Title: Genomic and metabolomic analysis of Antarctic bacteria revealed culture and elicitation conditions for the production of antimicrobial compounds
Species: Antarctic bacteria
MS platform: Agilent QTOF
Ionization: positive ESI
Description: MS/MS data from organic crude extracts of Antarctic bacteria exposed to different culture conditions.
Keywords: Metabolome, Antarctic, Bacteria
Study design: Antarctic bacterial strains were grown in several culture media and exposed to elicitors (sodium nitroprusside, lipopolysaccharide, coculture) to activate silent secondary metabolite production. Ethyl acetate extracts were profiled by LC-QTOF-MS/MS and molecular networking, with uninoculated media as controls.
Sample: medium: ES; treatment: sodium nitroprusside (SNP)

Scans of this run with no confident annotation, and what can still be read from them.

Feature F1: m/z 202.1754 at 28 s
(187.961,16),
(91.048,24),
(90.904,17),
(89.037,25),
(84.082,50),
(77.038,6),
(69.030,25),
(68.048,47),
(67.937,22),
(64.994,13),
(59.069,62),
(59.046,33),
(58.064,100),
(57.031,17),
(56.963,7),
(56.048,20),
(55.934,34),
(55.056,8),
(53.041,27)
Unassigned.

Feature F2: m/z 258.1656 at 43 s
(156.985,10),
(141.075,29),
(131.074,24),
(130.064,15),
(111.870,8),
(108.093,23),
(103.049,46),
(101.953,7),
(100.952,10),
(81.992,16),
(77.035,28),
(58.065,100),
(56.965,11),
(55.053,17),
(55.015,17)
Small ions: 58.065 C3H8N+, 55.053 C4H7+.

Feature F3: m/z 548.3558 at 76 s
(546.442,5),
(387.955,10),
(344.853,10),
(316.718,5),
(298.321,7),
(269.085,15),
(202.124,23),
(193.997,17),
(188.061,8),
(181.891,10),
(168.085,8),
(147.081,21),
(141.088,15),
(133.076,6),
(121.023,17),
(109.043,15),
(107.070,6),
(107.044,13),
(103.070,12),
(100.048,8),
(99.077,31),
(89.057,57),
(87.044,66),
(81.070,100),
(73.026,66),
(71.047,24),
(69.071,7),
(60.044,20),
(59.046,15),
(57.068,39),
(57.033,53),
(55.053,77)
Small ions: 107.070 C4H11O3+, 87.044 C4H7O2+, 69.071 C5H9+, 60.044 C2H6NO+, 57.068 C4H9+, 57.033 C3H5O+, 55.053 C4H7+.
